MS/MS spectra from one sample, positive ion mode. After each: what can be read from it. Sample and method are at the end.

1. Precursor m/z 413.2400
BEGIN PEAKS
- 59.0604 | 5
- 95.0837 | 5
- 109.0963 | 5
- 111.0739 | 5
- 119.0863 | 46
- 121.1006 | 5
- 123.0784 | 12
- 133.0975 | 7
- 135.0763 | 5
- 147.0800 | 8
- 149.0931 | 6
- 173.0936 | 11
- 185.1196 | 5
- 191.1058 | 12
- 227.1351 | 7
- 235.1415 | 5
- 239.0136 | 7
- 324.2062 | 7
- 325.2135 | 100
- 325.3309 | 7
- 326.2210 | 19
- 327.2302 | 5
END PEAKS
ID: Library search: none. No confident formula. By mass alone: 119.0863 C9H11+, 59.0604 C2H7N2+. Observed at 3.1 min.

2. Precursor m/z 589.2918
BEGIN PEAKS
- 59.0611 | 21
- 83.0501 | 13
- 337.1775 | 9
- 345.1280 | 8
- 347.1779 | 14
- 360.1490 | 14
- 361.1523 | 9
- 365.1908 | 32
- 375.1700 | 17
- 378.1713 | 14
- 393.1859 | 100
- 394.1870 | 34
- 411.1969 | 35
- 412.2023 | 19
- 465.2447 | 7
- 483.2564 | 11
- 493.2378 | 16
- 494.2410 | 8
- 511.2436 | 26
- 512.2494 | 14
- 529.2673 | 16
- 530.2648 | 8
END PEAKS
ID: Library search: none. No confident formula. Mass differences fit C6H6 to 511.2436. By mass alone: 83.0501 C5H7O+, 59.0611 C2H7N2+. Observed at 3.0 min.

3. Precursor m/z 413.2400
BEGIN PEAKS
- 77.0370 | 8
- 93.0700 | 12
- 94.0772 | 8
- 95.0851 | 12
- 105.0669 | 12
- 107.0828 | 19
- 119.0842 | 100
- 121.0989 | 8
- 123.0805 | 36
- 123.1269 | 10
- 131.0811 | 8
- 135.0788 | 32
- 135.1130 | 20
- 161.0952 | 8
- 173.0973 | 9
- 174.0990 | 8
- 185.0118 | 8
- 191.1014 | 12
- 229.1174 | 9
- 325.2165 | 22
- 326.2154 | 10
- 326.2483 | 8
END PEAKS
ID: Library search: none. No confident formula. By mass alone: 131.0811 C5H11N2O2+, 95.0851 C7H11+, 93.0700 C7H9+. Observed at 3.1 min.

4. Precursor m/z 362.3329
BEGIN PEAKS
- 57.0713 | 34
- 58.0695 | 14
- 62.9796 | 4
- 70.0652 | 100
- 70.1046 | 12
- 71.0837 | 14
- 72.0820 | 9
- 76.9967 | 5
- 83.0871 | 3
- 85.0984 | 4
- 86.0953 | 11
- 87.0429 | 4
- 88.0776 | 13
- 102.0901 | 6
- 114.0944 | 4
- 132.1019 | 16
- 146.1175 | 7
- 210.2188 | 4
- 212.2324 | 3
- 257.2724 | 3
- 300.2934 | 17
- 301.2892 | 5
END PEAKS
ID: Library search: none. No confident formula. By mass alone: 86.0953 C5H12N+, 72.0820 C4H10N+, 70.0652 C4H8N+. Possible markers: 70.0652 (proline immonium). Observed at 4.1 min.

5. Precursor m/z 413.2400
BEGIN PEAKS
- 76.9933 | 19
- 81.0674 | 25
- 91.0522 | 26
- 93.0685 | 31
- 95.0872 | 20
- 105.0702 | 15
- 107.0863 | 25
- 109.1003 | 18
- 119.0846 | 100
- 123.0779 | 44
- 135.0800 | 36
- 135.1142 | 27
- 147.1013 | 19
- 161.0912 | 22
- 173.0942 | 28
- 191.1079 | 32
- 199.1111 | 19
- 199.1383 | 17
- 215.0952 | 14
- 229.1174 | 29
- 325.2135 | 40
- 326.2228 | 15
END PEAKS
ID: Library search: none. No confident formula. By mass alone: 161.0912 C6H13N2O3+, 107.0863 C8H11+, 105.0702 C8H9+. Observed at 3.0 min.

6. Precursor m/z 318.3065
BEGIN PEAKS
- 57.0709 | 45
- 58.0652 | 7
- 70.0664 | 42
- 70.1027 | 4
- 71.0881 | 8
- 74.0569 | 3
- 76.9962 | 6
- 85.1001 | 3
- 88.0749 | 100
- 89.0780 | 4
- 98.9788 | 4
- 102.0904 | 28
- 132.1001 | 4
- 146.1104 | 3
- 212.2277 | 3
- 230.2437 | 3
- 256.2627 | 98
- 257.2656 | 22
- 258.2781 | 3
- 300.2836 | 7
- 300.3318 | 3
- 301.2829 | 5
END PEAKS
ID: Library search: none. No confident formula. By mass alone: 88.0749 C4H10NO+, 58.0652 C3H8N+, 57.0709 C4H9+. Observed at 4.1 min.

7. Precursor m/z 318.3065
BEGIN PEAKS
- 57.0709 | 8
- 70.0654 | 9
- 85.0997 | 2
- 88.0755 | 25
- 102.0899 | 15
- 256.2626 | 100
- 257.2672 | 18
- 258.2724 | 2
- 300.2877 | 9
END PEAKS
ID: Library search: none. No confident formula. By mass alone: 88.0755 C4H10NO+, 70.0654 C4H8N+, 57.0709 C4H9+. Observed at 4.2 min.

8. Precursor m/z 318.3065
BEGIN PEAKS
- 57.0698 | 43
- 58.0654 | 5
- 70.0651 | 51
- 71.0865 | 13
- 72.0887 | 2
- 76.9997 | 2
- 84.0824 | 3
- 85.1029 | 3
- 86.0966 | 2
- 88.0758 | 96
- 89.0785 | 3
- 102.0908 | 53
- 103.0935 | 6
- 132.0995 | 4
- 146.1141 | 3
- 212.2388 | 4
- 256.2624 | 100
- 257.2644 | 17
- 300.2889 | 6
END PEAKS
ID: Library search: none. No confident formula. By mass alone: 88.0758 C4H10NO+, 71.0865 C5H11+, 70.0651 C4H8N+, 58.0654 C3H8N+, 57.0698 C4H9+. Possible markers: 70.0651 (proline immonium). Observed at 4.2 min.

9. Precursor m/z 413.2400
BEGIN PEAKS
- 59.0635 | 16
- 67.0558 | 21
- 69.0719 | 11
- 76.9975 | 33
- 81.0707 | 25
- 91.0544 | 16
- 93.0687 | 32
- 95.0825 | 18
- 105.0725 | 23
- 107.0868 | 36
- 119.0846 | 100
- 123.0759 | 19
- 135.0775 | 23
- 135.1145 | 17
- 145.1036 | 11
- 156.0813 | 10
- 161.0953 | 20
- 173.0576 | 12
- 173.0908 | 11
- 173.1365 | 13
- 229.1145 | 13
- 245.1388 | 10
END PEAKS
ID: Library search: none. No confident formula. By mass alone: 156.0813 C11H10N+, 91.0544 C7H7+, 81.0707 C6H9+. Possible markers: 91.0544 (benzyl or tropylium). Observed at 3.1 min.

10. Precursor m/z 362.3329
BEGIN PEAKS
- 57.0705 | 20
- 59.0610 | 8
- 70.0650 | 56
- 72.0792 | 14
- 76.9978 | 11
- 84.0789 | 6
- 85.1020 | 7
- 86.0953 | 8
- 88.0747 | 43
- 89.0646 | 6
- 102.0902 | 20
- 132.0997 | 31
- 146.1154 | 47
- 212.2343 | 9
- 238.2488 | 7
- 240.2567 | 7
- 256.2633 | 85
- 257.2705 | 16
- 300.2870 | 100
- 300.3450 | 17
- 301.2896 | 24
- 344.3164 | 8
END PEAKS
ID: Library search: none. No confident formula. By mass alone: 88.0747 C4H10NO+, 86.0953 C5H12N+, 85.1020 C6H13+, 70.0650 C4H8N+, 59.0610 C2H7N2+, 57.0705 C4H9+. Possible markers: 70.0650 (proline immonium). Observed at 4.2 min.

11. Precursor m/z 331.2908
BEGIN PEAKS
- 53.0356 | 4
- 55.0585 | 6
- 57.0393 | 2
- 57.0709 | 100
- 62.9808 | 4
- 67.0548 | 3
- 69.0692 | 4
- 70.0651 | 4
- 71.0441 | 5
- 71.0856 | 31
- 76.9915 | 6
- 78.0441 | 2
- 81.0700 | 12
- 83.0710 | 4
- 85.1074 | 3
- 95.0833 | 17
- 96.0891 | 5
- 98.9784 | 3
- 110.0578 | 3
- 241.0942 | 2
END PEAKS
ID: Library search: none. No confident formula. By mass alone: 81.0700 C6H9+, 71.0856 C5H11+, 57.0709 C4H9+. Observed at 4.0 min.

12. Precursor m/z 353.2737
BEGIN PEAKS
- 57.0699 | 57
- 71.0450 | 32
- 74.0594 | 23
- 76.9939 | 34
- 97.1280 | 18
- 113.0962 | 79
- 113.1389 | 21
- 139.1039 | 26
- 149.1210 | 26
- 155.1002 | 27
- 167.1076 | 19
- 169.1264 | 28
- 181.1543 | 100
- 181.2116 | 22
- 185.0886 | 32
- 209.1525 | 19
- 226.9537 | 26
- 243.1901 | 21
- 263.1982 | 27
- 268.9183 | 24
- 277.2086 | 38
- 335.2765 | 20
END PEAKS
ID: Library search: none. No confident formula. By mass alone: 74.0594 C3H8NO+, 57.0699 C4H9+. Observed at 3.9 min.

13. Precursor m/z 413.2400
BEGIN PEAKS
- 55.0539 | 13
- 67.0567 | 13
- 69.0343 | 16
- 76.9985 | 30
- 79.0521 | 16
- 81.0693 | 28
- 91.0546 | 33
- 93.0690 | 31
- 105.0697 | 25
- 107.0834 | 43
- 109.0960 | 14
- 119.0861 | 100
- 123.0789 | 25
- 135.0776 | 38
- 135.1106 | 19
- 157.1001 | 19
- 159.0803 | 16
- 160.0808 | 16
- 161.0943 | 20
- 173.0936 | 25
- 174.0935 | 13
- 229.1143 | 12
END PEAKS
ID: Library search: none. No confident formula. By mass alone: 119.0861 C9H11+, 105.0697 C8H9+, 91.0546 C7H7+, 81.0693 C6H9+, 69.0343 C4H5O+, 55.0539 C4H7+. Possible markers: 91.0546 (benzyl or tropylium). Observed at 3.0 min.

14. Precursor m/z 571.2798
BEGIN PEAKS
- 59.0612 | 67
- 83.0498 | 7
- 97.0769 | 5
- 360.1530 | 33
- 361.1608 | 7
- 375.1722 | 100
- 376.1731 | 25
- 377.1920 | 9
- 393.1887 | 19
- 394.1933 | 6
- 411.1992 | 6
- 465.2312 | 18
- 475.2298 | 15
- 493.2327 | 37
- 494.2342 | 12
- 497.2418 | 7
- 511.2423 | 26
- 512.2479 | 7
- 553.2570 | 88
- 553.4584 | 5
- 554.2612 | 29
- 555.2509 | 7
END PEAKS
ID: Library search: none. No confident formula. Mass differences fit C6H6 to 493.2327. By mass alone: 97.0769 C5H9N2+, 83.0498 C5H7O+, 59.0612 C2H7N2+. Observed at 3.0 min.

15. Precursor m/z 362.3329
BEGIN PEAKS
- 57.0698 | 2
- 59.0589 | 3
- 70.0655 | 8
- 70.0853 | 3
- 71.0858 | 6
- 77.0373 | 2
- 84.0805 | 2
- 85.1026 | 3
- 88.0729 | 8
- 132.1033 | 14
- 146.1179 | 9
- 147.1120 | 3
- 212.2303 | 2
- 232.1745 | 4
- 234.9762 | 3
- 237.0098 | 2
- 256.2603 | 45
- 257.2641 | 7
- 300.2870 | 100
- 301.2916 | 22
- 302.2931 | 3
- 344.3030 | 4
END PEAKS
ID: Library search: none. No confident formula. By mass alone: 71.0858 C5H11+, 70.0655 C4H8N+. Observed at 4.2 min.

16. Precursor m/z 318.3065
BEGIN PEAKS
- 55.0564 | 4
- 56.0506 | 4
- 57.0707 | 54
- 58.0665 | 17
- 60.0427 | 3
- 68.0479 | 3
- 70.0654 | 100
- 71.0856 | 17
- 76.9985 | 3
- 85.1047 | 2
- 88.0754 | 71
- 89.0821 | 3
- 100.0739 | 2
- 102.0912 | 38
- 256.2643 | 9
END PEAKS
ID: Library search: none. No confident formula. By mass alone: 88.0754 C4H10NO+, 71.0856 C5H11+, 70.0654 C4H8N+, 57.0707 C4H9+. Possible markers: 70.0654 (proline immonium). Observed at 4.1 min.

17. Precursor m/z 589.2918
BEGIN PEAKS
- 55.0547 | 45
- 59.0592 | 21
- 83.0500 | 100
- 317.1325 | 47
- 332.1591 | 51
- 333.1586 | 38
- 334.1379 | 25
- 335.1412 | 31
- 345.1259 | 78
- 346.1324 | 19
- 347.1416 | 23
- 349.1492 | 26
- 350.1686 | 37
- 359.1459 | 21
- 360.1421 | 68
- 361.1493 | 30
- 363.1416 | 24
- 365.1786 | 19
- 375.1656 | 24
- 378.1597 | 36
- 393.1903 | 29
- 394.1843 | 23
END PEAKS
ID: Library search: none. No confident formula. By mass alone: 83.0500 C5H7O+, 59.0592 C2H7N2+, 55.0547 C4H7+. Observed at 3.0 min.

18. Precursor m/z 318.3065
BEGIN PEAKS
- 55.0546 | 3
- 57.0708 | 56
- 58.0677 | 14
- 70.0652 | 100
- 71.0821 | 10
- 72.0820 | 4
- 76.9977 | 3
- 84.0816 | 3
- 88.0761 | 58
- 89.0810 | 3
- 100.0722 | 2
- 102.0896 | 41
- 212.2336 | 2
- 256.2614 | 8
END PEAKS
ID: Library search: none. No confident formula. By mass alone: 88.0761 C4H10NO+, 70.0652 C4H8N+, 57.0708 C4H9+. Possible markers: 70.0652 (proline immonium). Observed at 4.2 min.

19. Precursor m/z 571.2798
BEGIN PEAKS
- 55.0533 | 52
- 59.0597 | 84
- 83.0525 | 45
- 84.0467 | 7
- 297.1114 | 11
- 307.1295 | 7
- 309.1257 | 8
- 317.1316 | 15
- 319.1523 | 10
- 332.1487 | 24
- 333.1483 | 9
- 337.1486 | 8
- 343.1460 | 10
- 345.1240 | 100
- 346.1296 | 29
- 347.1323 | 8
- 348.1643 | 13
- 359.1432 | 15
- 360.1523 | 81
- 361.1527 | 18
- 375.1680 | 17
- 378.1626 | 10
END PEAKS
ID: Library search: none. No confident formula. By mass alone: 59.0597 C2H7N2+, 55.0533 C4H7+. Observed at 3.0 min.

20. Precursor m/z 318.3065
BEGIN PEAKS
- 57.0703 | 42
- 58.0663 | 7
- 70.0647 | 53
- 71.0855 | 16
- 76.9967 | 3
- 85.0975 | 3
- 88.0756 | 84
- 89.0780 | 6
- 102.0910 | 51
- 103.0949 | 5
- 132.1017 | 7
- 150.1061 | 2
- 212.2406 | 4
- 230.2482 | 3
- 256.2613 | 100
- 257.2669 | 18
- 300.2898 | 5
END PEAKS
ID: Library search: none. No confident formula. By mass alone: 88.0756 C4H10NO+, 71.0855 C5H11+, 70.0647 C4H8N+, 58.0663 C3H8N+, 57.0703 C4H9+. Possible markers: 70.0647 (proline immonium). Observed at 4.1 min.

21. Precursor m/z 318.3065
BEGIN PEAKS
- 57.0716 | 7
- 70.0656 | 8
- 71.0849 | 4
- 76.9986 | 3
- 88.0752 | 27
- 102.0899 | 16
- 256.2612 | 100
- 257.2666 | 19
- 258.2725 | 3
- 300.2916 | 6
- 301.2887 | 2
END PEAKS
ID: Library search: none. No confident formula. By mass alone: 88.0752 C4H10NO+, 70.0656 C4H8N+. Observed at 4.1 min.

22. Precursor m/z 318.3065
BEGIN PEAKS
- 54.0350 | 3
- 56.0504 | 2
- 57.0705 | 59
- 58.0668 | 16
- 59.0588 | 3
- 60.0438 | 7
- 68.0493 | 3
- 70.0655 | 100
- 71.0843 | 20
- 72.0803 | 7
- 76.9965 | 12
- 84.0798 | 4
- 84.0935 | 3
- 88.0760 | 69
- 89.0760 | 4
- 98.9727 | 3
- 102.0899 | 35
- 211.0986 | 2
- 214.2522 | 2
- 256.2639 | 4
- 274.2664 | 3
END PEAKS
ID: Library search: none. No confident formula. By mass alone: 88.0760 C4H10NO+, 72.0803 C4H10N+, 70.0655 C4H8N+, 60.0438 C2H6NO+, 57.0705 C4H9+. Possible markers: 70.0655 (proline immonium). Observed at 4.1 min.

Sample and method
Organism or sample type: Sarcandra glabra
Acquired on: 6520B Q-TOF LC/MS
Preparation in this study: Purified compound standards analysed by LC-MS/MS on an Agilent 6520B Q-TOF in positive ion mode.
Run type: standard
Material: lindenane sesquiterpenoid standard, formula C35H40O8
Data set: Lindenane sesquiterpenoids from Sarcandra glabra
